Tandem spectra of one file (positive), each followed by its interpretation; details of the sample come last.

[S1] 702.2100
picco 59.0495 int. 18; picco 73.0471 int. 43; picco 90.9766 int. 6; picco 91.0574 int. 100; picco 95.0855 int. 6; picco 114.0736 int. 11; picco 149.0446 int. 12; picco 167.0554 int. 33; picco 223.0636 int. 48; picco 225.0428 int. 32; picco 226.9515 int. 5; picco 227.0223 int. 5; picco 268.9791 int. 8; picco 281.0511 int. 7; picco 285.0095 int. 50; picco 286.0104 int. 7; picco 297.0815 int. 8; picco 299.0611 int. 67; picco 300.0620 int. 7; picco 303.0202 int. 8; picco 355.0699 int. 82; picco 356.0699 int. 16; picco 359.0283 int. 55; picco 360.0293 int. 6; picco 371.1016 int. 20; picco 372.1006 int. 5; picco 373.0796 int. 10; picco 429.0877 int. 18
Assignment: Reads as siloxane background ion. RT = 3.1 min

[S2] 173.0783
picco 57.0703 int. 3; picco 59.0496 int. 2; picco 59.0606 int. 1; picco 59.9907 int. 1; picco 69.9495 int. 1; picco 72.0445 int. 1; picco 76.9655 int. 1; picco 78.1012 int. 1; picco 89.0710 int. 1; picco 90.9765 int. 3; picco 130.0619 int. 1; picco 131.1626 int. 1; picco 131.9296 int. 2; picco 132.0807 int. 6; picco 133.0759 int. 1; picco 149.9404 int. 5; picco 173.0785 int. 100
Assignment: Tentative composition C6H14NaO4+. The call may need more than this one scan. RT = 3.1 min

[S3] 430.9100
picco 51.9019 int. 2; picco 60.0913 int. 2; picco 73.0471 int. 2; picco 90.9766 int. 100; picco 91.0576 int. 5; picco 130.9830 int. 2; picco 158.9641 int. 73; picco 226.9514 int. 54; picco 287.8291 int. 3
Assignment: Reads as inorganic or metal-containing ion. RT = 3.2 min

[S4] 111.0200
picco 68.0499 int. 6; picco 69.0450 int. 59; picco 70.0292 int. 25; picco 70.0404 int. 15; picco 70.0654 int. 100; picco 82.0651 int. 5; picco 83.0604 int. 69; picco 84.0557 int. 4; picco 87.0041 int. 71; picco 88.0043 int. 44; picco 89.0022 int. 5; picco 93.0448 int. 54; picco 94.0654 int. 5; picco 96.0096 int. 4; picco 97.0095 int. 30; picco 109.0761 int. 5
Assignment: Not annotated. RT = 3.2 min

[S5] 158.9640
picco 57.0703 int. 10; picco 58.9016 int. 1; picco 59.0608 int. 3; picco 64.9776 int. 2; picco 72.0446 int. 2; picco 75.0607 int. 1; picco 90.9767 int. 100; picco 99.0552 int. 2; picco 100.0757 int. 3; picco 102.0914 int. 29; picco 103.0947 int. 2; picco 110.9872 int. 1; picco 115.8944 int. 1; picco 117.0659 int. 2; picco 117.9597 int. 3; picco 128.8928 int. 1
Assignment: Reads as inorganic or metal-containing ion. RT = 3.2 min

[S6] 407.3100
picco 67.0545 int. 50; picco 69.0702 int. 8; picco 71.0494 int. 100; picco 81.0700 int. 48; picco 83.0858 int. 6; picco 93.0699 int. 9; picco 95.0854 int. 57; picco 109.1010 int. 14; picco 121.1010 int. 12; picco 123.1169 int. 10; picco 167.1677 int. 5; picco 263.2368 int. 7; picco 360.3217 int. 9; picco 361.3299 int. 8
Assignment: Fragments with one fitting formula: 123.1169 C9H15+, 121.1010 C9H13+, 109.1010 C8H13+, 95.0854 C7H11+, 93.0699 C7H9+, 83.0858 C6H11+, 81.0700 C6H9+, 71.0494 C4H7O+, 69.0702 C5H9+, 67.0545 C5H7+. Tentative formulas, best first: C20H43N2O6+ (score 0.25, explains 87%). RT = 3.2 min

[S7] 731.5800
picco 55.0547 int. 22 C4H7+; picco 57.0703 int. 59 C4H9+; picco 67.0546 int. 57 C5H7+; picco 69.0702 int. 45 C5H9+; picco 71.0858 int. 100 C5H11+; picco 79.0544 int. 11 C6H7+; picco 81.0701 int. 84 C6H9+; picco 83.0857 int. 32 C6H11+; picco 85.1013 int. 25 C6H13+; picco 93.0698 int. 38 C7H9+; picco 95.0856 int. 73 C7H11+; picco 97.1012 int. 27 C7H13+; picco 99.0806 int. 56 C6H11O+; picco 107.0855 int. 12 C8H11+; picco 109.1011 int. 43 C8H13+; picco 121.1016 int. 46 C9H13+; picco 123.1169 int. 23 C9H15+; picco 135.1165 int. 34 C10H15+; picco 149.1326 int. 11 C11H17+; picco 183.0991 int. 13 C8H16NaO3+; picco 209.1143 int. 21 C10H18NaO3+; picco 411.3459 int. 9; picco 433.3306 int. 32; picco 435.3466 int. 11; picco 437.3611 int. 55; picco 475.3389 int. 12 C27H48NaO5+; picco 690.5694 int. 11; picco 731.5875 int. 44 precursor
Assignment: Tentative composition C43H80NaO7+. RT = 3.2 min

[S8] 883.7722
picco 55.0548 int. 26 C4H7+; picco 57.0704 int. 95 C4H9+; picco 67.0546 int. 41 C5H7+; picco 69.0702 int. 58 C5H9+; picco 71.0858 int. 85 C5H11+; picco 80.9479 int. 6; picco 81.0700 int. 66 C6H9+; picco 83.0857 int. 65 C6H11+; picco 85.1013 int. 52 C6H13+; picco 93.0700 int. 7 C7H9+; picco 95.0854 int. 100 C7H11+; picco 97.1012 int. 48 C7H13+; picco 107.0857 int. 7 C8H11+; picco 109.1011 int. 62 C8H13+; picco 111.1169 int. 15 C8H15+; picco 121.1009 int. 20 C9H13+; picco 123.1168 int. 18 C9H15+; picco 135.1167 int. 14 C10H15+; picco 137.1327 int. 6 C10H17+; picco 265.2525 int. 4 C18H33O+; picco 277.0089 int. 4; picco 577.5175 int. 8; picco 579.5346 int. 6; picco 599.5013 int. 9 C37H68NaO4+; picco 601.5190 int. 9; picco 605.5431 int. 4; picco 627.5316 int. 7 C39H72NaO4+; picco 883.7699 int. 30 precursor
Assignment: C55H104NaO6+; most likely C55H104O6 as [M+Na]+. No structure assigned. RT = 3.2 min

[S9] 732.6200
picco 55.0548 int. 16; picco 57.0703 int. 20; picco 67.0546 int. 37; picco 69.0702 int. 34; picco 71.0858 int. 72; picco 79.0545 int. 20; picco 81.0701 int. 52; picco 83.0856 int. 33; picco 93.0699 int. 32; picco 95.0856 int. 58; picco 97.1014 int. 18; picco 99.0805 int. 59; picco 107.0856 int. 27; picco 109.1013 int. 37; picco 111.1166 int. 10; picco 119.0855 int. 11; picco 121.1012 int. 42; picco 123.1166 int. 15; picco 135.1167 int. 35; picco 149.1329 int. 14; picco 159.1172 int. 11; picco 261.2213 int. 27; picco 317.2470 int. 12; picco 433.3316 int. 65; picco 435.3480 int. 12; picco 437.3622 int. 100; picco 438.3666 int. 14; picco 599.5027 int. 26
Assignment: Fragments with one fitting formula: 159.1172 C12H15+, 149.1329 C11H17+, 135.1167 C10H15+, 123.1166 C9H15+, 121.1012 C9H13+, 119.0855 C9H11+, 111.1166 C8H15+, 109.1013 C8H13+, 107.0856 C8H11+, 99.0805 C6H11O+, 97.1014 C7H13+, 95.0856 C7H11+, 93.0699 C7H9+, 83.0856 C6H11+, 81.0701 C6H9+, 79.0545 C6H7+, 71.0858 C5H11+, 69.0702 C5H9+, 67.0546 C5H7+, 57.0703 C4H9+, 55.0548 C4H7+. RT = 3.3 min

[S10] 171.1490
picco 55.0547 int. 6 C4H7+ (C5H12N2O lost); picco 57.0703 int. 6 C4H9+ (C5H10N2O lost); picco 59.0610 int. 2; picco 72.0447 int. 54 C3H6NO+ (C6H13N lost); picco 72.9374 int. 6; picco 74.0965 int. 1; picco 74.8829 int. 1; picco 76.0508 int. 1; picco 83.0858 int. 12 C6H11+ (C3H8N2O lost); picco 85.0760 int. 1; picco 88.9388 int. 1; picco 89.0710 int. 83 C3H9N2O+ (C6H10 lost); picco 90.9479 int. 1; picco 106.9493 int. 1; picco 111.0920 int. 1; picco 112.0757 int. 1; picco 116.0532 int. 1; picco 116.9719 int. 2; picco 124.9534 int. 1; picco 129.1020 int. 2; picco 129.1381 int. 1; picco 130.0610 int. 5; picco 130.1590 int. 36; picco 131.1628 int. 1; picco 147.9692 int. 2; picco 148.9765 int. 1; picco 149.0701 int. 1; picco 171.1492 int. 100 precursor
Assignment: Tentatively 3-Cyclohexyl-1,1-dimethylurea, CN(C)C(=O)NC1CCCCC1 or a related isomer (C9H18N2O, [M+H]+). RT = 3.3 min.
Candidates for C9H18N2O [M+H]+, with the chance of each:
27% 3-Cyclohexyl-1,1-dimethylurea, CN(C)C(=O)NC1CCCCC1
73% other

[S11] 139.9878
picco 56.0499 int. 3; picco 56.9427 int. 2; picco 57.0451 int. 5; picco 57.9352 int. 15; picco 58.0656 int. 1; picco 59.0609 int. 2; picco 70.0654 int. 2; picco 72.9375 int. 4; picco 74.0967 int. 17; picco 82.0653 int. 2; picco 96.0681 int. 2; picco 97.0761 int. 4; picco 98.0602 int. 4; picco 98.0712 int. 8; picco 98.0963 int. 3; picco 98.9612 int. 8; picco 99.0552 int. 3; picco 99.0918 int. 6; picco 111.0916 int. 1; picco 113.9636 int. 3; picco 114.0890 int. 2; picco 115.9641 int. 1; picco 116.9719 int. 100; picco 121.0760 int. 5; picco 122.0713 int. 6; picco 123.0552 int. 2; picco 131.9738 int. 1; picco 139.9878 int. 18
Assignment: Probably not a sample metabolite as such: nickel adduct ion, NiC4H6N2+. RT = 3.3 min

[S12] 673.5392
picco 57.0704 int. 38 C4H9+; picco 67.0546 int. 9 C5H7+; picco 71.0857 int. 30 C5H11+; picco 81.0702 int. 34 C6H9+; picco 83.0857 int. 18 C6H11+; picco 85.1014 int. 12 C6H13+; picco 95.0854 int. 43 C7H11+; picco 97.1010 int. 8 C7H13+; picco 99.0802 int. 10 C6H11O+; picco 109.1012 int. 14 C8H13+; picco 135.1161 int. 13 C10H15+; picco 144.1780 int. 8; picco 147.1321 int. 8; picco 305.9484 int. 9; picco 357.0308 int. 8; picco 673.5378 int. 100 precursor
Assignment: Tentative composition C42H73O6+. RT = 3.3 min

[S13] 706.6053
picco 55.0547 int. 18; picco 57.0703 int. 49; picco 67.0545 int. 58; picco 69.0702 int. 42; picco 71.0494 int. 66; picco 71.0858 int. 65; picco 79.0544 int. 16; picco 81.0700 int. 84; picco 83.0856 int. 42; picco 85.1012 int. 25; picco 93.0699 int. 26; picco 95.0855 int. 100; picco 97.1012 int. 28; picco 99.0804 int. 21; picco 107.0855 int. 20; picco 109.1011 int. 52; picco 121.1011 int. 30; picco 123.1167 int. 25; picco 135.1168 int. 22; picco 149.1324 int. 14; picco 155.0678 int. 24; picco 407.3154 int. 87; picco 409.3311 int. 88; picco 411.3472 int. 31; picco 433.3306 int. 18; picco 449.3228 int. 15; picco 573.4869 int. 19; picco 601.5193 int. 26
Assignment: Fragments with one fitting formula: 149.1324 C11H17+, 135.1168 C10H15+, 123.1167 C9H15+, 121.1011 C9H13+, 109.1011 C8H13+, 107.0855 C8H11+, 99.0804 C6H11O+, 97.1012 C7H13+, 95.0855 C7H11+, 93.0699 C7H9+, 85.1012 C6H13+, 83.0856 C6H11+, 81.0700 C6H9+, 79.0544 C6H7+, 71.0858 C5H11+, 71.0494 C4H7O+, 69.0702 C5H9+, 67.0545 C5H7+, 57.0703 C4H9+, 55.0547 C4H7+. RT = 3.3 min

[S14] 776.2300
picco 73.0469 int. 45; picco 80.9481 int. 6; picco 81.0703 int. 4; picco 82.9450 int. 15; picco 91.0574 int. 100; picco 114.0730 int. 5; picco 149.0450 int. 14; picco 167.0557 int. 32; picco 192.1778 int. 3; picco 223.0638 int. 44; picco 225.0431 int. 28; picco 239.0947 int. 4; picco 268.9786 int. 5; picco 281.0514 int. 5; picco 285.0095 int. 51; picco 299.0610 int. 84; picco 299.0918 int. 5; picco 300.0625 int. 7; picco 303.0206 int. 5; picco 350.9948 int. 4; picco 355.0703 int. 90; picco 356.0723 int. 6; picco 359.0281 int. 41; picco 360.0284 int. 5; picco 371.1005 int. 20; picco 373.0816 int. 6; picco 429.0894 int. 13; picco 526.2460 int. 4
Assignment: Reads as siloxane background ion. RT = 3.4 min

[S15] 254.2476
picco 55.0547 int. 8 C4H7+ (C12H25NO lost); picco 57.0704 int. 10 C4H9+ (C12H23NO lost); picco 59.0748 int. 4; picco 60.0449 int. 11 C2H6NO+ (C14H26 lost); picco 64.9492 int. 5; picco 69.0702 int. 30 C5H9+ (C11H23NO lost); picco 83.0856 int. 42 C6H11+ (C10H21NO lost); picco 97.1014 int. 9 C7H13+ (C9H19NO lost); picco 111.1169 int. 7 C8H15+ (C8H17NO lost); picco 117.9874 int. 7; picco 118.9718 int. 6; picco 212.2372 int. 45 C14H30N+ (C2H2O lost); picco 254.2479 int. 100 precursor
Assignment: C16H32NO+; most likely C16H31NO as [M+H]+. No structure assigned. RT = 3.4 min

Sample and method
Acquired on: Q Exactive
This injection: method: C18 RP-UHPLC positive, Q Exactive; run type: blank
Data set: cheese cultures - Jan 2018
Tags: cheese, bacteria, fungi, untargeted
MassIVE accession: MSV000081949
